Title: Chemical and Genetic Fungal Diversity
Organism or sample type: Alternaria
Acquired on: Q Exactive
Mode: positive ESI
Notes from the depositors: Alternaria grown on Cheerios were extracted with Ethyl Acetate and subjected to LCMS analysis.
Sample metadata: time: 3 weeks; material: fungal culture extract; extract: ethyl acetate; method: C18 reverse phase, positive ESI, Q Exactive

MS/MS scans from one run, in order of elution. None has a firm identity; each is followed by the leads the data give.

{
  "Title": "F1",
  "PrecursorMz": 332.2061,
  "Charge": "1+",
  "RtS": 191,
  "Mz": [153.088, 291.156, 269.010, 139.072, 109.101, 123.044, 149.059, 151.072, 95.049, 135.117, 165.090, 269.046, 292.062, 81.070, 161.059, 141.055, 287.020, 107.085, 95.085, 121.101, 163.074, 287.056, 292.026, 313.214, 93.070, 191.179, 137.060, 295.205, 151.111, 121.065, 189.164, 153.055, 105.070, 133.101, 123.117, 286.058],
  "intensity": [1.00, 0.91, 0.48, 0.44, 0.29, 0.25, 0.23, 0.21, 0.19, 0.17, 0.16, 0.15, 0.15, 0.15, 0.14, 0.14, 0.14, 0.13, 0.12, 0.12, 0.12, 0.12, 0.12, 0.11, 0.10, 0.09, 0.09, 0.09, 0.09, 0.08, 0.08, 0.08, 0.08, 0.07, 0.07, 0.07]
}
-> Best ion formula, uncertain: C16H30NO6+. This scan alone may not settle the call. Some main peaks are unassigned, so the spectrum may be mixed.

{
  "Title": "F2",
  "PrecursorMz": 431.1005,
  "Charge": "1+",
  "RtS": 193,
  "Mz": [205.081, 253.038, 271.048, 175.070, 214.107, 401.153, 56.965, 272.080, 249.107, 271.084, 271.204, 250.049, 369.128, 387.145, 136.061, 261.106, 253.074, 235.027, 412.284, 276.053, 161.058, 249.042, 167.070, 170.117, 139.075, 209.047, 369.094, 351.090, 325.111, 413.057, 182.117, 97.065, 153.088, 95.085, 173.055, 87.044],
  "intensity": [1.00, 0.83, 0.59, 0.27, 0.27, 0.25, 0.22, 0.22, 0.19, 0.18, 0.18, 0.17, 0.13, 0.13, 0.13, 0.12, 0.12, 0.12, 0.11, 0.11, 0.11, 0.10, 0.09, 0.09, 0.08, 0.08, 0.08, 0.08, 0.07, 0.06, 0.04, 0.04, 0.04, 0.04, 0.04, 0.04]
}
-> Small ions: 170.117 C9H16NO2+, 136.061 C5H6N5+.

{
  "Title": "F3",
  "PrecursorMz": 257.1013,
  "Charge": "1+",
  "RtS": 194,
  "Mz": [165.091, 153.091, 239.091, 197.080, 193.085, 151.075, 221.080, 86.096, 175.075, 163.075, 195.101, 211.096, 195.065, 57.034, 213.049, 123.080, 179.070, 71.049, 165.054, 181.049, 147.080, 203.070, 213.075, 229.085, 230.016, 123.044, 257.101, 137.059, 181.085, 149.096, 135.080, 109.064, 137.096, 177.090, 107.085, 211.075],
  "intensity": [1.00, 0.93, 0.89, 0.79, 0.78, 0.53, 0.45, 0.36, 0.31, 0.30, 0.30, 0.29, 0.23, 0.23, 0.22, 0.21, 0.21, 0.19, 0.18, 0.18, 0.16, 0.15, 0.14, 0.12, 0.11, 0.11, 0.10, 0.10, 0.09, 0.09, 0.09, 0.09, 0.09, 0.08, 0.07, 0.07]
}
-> Losses from the precursor: H2O to 239.091, 2 H2O to 221.080, C2H4O2 to 197.080, CH2O2 + H2O to 193.085. Small ions: 149.096 C10H13O+, 137.096 C9H13O+, 135.080 C9H11O+, 123.080 C8H11O+, 123.044 C7H7O2+, 109.064 C7H9O+, 107.085 C8H11+, 86.096 C5H12N+, 71.049 C4H7O+, 57.034 C3H5O+. Commonly read as 86.096 (leucine or isoleucine immonium), though other structures fit.

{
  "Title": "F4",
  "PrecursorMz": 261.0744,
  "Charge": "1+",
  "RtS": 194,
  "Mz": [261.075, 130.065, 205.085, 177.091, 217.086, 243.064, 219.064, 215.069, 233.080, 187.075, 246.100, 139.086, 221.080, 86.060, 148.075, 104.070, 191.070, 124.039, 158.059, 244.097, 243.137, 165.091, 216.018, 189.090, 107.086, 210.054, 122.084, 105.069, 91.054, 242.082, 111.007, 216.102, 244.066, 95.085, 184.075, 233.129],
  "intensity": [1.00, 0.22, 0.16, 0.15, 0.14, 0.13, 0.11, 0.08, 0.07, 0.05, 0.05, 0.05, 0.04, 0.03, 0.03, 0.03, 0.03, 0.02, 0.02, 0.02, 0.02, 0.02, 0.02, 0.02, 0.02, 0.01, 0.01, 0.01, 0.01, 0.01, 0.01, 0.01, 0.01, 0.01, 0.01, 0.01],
  "assignment": ["C9H14ClN4O3+ precursor", "", "C7H14ClN4O+ (C2O2 lost)", "C6H14ClN4+ (C3O3 lost)", "C8H14ClN4O+ (CO2 lost)", "C9H12ClN4O2+ (H2O lost)", "C7H12ClN4O2+ (C2H2O lost)", "C8H12ClN4O+ (CH2O2 lost)", "C8H14ClN4O2+ (CO lost)", "C7H12ClN4+ (C2H2O3 lost)", "", "C7H11N2O+", "", "C4H8NO+", "", "C4H10NO2+", "", "C6H6NO2+", "", "", "", "", "C7H7ClN3O3+ (C2H7N lost)", "C7H14ClN4+ (C2O3 lost)", "", "", "", "", "C7H7+", "", "C5H3O3+", "", "", "C7H11+", "", ""]
}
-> Best ion formula, uncertain: C9H14ClN4O3+. (p = 0.51)

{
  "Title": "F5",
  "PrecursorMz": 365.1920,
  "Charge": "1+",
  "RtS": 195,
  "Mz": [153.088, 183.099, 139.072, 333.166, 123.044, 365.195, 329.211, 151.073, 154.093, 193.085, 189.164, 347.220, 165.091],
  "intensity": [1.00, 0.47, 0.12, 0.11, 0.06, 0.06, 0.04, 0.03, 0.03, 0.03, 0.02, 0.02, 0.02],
  "assignment": ["C7H14NaO2+", "C8H16NaO3+", "C6H12NaO2+", "C17H26NaO5+ (CH4O lost)", "C7H7O2+", "C18H30NaO6+ precursor", "", "", "", "", "", "", ""]
}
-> Likely formula C18H30O6 ([M+Na]+, ion C18H30NaO6+). This scan alone may not settle the call. (p = 0.84)

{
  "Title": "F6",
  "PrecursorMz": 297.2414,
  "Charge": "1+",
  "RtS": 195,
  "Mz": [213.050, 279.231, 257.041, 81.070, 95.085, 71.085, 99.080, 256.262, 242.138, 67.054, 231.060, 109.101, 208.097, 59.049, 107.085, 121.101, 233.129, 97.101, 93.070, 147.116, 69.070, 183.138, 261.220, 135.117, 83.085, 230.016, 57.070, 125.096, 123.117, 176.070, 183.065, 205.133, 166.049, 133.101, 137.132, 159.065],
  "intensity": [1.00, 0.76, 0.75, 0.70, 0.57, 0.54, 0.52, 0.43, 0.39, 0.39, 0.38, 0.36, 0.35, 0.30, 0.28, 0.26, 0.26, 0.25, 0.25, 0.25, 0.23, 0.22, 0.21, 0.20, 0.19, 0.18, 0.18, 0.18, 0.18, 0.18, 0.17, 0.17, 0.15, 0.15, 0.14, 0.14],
  "assignment": ["", "C18H31O2+ (H2O lost)", "", "C6H9+", "C7H11+", "C5H11+", "C6H11O+", "", "", "C5H7+", "", "C8H13+", "", "C3H7O+", "C8H11+", "C9H13+", "", "C7H13+", "C7H9+", "C11H15+", "C5H9+", "C11H19O2+", "C18H29O+ (2 H2O lost)", "C10H15+", "C6H11+", "", "C4H9+", "C8H13O+", "C9H15+", "", "", "", "", "C10H13+", "C10H17+", ""]
}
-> Composition C18H33O3+; not identified further. (p = 0.99)

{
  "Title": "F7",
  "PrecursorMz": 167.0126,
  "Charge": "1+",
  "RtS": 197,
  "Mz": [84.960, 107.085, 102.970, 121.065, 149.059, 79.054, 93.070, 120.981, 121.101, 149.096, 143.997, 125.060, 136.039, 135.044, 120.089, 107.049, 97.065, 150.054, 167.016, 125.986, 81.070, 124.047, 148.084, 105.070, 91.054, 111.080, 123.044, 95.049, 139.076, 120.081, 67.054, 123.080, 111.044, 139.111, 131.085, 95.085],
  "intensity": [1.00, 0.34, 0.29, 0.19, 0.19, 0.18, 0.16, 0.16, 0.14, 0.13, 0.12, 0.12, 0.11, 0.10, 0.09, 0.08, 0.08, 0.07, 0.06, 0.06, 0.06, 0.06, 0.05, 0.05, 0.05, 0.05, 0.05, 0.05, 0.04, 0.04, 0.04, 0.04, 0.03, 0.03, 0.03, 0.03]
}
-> Reads as inorganic or metal-containing ion. This scan alone may not settle the call. (p = 0.78)

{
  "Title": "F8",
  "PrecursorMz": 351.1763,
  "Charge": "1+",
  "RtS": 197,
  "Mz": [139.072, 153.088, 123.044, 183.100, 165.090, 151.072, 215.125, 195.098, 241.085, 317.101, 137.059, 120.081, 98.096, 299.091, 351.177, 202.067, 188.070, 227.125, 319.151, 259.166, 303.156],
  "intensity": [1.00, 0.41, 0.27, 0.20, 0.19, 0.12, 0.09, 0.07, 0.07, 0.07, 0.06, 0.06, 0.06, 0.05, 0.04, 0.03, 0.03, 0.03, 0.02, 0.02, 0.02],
  "assignment": ["C6H12NaO2+", "C7H14NaO2+", "C7H7O2+", "C8H16NaO3+", "", "C7H12NaO2+", "C9H20NaO4+", "C9H16NaO3+", "", "", "C8H9O2+", "", "", "", "C17H28NaO6+ precursor", "", "", "", "", "", ""]
}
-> Best ion formula, uncertain: C17H28NaO6+. This ion alone may not settle the call. (p = 0.65)

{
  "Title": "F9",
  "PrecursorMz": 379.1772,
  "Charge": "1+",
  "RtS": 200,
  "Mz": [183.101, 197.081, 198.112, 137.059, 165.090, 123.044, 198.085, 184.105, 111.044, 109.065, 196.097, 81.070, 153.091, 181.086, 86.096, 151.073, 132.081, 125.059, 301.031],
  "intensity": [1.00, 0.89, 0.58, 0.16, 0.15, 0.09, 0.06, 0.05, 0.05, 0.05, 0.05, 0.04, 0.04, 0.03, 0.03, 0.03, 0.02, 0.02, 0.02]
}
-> Small ions: 123.044 C7H7O2+, 111.044 C6H7O2+. Candidate ion formulas, none certain: C19H28N2O4P+ (88% of fragment height).

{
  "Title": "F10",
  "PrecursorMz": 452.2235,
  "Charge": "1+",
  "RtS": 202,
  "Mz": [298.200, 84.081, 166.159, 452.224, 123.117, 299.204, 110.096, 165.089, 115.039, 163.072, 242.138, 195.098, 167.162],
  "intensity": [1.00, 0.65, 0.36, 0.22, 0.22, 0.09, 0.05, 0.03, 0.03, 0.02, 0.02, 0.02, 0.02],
  "assignment": ["C16H28NO4+", "C5H10N+", "C11H20N+", "C21H35NNaO8+ precursor", "C9H15+", "", "C7H12N+", "", "", "", "", "", ""]
}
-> [M+Na]+ of C21H35NO8; best candidate, uncertain: COC(=O)CCC(=O)OCCN1C(C)(C)CC(OC(=O)CCC(=O)OC)CC1(C)C. (p = 0.52).
Structure candidates for C21H35NO8 [M+Na]+, most likely first: COC(=O)CCC(=O)OCCN1C(C)(C)CC(OC(=O)CCC(=O)OC)CC1(C)C (52%); none of these (48%)

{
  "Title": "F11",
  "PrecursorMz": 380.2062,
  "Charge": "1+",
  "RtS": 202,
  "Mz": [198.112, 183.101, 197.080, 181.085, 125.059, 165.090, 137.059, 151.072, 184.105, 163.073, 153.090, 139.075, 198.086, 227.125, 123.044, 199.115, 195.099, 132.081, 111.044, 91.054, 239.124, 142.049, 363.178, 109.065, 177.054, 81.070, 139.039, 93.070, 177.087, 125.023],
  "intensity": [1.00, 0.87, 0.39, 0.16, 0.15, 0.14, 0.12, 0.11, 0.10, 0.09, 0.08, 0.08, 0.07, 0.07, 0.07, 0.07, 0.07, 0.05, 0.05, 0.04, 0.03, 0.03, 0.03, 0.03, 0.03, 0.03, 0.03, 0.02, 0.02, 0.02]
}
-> Small ions: 132.081 C9H10N+, 125.059 C7H9O2+, 123.044 C7H7O2+.

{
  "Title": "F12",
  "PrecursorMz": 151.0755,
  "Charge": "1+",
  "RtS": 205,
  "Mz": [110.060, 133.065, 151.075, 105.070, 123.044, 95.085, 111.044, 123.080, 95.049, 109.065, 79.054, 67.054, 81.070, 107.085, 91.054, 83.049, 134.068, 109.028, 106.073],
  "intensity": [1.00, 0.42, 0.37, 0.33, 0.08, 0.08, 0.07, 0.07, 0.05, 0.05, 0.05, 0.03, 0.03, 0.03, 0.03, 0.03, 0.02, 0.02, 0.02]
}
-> Composition C9H11O2+; not identified further.

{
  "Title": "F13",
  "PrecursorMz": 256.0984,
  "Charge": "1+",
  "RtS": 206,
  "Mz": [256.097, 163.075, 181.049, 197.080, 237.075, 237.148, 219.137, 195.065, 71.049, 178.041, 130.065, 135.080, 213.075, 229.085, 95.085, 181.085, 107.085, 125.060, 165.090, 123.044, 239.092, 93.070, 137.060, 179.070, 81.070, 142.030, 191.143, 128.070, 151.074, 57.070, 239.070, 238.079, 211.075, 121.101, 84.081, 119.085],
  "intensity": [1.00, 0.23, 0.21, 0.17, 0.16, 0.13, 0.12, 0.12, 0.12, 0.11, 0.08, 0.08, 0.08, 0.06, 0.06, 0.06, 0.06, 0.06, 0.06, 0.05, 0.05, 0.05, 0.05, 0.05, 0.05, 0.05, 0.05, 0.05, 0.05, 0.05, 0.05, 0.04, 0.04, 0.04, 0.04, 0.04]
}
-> Small ions: 137.060 C8H9O2+, 135.080 C9H11O+, 130.065 C9H8N+, 128.070 C6H10NO2+, 125.060 C7H9O2+, 123.044 C7H7O2+, 121.101 C9H13+, 119.085 C9H11+, 107.085 C8H11+, 95.085 C7H11+, 93.070 C7H9+, 84.081 C5H10N+, 81.070 C6H9+, 71.049 C4H7O+, 57.070 C4H9+. Commonly read as 130.065 (indole methylene), 84.081 (lysine or pipecolate immonium), though other structures fit.

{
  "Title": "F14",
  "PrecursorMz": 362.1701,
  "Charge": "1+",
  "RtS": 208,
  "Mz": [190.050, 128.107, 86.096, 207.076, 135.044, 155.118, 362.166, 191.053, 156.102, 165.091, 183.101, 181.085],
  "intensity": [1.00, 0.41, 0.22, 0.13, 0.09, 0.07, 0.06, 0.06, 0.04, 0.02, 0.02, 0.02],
  "assignment": ["C10H8NO3+", "C7H14NO+", "C5H12N+", "C10H11N2O3+", "C8H7O2+", "C8H15N2O+", "C18H24N3O5+ precursor", "", "", "", "", ""]
}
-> Best ion formula, uncertain: C18H24N3O5+. (p = 0.51)

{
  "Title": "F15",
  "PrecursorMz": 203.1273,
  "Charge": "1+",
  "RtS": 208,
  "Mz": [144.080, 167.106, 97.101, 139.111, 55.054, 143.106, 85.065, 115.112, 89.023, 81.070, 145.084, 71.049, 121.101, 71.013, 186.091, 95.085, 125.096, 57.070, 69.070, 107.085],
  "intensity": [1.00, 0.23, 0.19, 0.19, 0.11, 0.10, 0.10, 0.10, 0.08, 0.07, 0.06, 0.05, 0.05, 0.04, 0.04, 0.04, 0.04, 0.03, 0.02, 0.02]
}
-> Likely formula C10H18O4 ([M+H]+, ion C10H19O4+). Some main peaks are unassigned, so the spectrum may be mixed.

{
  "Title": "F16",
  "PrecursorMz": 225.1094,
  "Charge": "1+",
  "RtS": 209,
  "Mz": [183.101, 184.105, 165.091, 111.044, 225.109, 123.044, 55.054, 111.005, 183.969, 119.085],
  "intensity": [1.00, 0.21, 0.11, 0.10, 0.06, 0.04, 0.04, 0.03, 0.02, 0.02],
  "assignment": ["C10H15O3+ (H3NaO lost)", "", "C10H13O2+ (H5NaO2 lost)", "C6H7O2+", "C10H18NaO4+ precursor", "C7H7O2+", "", "", "", ""]
}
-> Best ion formula, uncertain: C10H18NaO4+. This ion alone may not settle the call. (p = 0.75)
